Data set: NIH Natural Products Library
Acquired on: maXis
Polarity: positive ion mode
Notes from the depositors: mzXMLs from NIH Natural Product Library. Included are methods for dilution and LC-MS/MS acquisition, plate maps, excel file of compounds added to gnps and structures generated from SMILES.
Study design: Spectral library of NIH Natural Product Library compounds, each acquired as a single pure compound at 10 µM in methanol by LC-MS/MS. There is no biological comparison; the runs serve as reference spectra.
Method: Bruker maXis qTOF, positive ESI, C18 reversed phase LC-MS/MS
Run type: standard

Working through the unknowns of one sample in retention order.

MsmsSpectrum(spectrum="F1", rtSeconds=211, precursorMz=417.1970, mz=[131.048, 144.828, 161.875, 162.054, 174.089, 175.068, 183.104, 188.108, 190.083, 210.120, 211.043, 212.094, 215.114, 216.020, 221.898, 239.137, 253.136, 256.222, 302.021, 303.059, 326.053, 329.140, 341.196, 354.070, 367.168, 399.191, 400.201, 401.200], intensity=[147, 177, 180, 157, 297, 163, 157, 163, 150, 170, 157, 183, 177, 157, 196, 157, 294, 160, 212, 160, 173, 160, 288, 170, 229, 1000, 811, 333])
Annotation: Mass differences fit H2O to 399.191. No confident formula. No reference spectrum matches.

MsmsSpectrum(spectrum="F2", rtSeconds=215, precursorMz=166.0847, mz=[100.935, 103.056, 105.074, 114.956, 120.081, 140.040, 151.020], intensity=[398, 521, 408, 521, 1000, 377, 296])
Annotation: Likely formula C9H11NO2 ([M+H]+, ion C9H12NO2+). Some main peaks are unassigned, so the spectrum may be mixed.

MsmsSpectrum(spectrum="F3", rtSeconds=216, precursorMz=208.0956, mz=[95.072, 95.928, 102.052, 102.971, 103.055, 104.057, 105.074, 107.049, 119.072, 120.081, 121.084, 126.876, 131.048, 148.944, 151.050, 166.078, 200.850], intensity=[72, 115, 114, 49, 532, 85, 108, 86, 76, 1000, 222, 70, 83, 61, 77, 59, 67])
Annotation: Likely N-acetylphenylalanine, CC(=O)NC(Cc1ccccc1)C(=O)O (C11H13NO3, [M+H]+). Likely class: Carboxylic acids and derivatives.
Possible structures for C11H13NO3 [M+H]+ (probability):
N-acetylphenylalanine, CC(=O)NC(Cc1ccccc1)C(=O)O: 0.84
none of these: 0.16
Peak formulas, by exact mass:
103.055: C8H7+
107.049: C7H7O+
119.072: C5H11O3+ loss of C6H3N
120.081: C8H10N+ phenylalanine immonium
131.048: C9H7O+ loss of C2H7NO2

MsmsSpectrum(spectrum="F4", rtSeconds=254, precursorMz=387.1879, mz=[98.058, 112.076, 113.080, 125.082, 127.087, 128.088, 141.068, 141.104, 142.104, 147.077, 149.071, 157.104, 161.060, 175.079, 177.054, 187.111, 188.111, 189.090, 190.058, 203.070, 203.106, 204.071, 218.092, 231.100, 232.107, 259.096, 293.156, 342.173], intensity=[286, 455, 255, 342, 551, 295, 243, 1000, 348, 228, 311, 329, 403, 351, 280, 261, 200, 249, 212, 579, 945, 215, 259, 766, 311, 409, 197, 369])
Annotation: Likely CCCc1cc(=O)oc2cc(C)cc(OCC(=O)N3CCC(C(N)=O)CC3)c12 or a close isomer (C21H26N2O5, [M+H]+). Likely class: Coumarins and derivatives.
Possible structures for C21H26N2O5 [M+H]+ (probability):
CCCc1cc(=O)oc2cc(C)cc(OCC(=O)N3CCC(C(N)=O)CC3)c12: 0.43
CCCc1cc(=O)oc2c(C)c(OCC(=O)N3CCC(C(N)=O)CC3)ccc12: 0.07
none of these: 0.50
Peak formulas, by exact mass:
112.076: C6H10NO+
127.087: C6H11N2O+
141.068: C6H9N2O2+
141.104: C7H13N2O+
147.077: C5H11N2O3+
149.071: C8H9N2O+
161.060: C10H9O2+
177.054: C10H9O3+
187.111: C13H15O+
189.090: C12H13O2+
203.070: C12H11O3+
203.106: C13H15O2+
259.096: C15H15O4+
293.156: C20H21O2+ loss of CH6N2O3
342.173: C20H24NO4+ loss of CH3NO

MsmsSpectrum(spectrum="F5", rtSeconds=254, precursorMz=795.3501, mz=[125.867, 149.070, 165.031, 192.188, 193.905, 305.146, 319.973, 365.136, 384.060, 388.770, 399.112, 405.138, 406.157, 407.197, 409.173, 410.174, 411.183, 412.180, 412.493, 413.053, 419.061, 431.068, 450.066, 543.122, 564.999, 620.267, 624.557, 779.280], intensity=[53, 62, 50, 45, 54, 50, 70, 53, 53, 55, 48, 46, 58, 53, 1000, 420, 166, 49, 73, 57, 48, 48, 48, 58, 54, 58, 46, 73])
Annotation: Tentatively CCCc1cc(=O)oc2cc(C)cc(OCC(=O)N3CCC(C(N)=O)CC3)c12 or a related isomer (C21H26N2O5, [2M+Na]+). Another ion of the same compound would help confirm this.
Peak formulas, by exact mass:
450.066: C23H13N3NaO6+

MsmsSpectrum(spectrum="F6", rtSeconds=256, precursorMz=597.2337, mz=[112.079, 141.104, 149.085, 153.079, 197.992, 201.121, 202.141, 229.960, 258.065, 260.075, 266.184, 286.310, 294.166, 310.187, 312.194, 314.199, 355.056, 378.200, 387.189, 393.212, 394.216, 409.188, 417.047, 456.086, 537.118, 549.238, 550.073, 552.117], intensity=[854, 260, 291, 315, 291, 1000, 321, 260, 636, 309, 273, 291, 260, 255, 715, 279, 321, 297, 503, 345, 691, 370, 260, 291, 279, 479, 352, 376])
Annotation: Mass differences fit CH4S to 549.238. Small ions: 141.104 C7H13N2O+. No confident formula. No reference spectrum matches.

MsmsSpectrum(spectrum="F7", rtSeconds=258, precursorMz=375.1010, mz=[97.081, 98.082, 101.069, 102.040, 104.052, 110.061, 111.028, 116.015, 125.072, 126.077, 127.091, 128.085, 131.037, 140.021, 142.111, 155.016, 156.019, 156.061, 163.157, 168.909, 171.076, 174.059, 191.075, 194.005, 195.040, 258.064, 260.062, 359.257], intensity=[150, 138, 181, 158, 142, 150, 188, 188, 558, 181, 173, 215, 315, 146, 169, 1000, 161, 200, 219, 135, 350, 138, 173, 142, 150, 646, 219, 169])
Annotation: Mass differences fit C6H12O6 to 195.040. Small ions: 163.157 C6H19N4O+. No confident formula. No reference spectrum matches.

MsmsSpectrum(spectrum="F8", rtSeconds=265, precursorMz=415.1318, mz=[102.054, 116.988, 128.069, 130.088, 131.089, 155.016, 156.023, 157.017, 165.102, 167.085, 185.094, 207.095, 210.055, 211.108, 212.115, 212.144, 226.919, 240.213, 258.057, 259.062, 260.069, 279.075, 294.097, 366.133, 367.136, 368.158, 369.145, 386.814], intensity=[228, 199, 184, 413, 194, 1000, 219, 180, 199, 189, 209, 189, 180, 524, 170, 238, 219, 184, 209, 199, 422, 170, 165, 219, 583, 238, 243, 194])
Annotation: Small ions: 102.054 C4H8NO2+. Formula candidates: C21H23N2O5S+ 0.26. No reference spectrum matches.
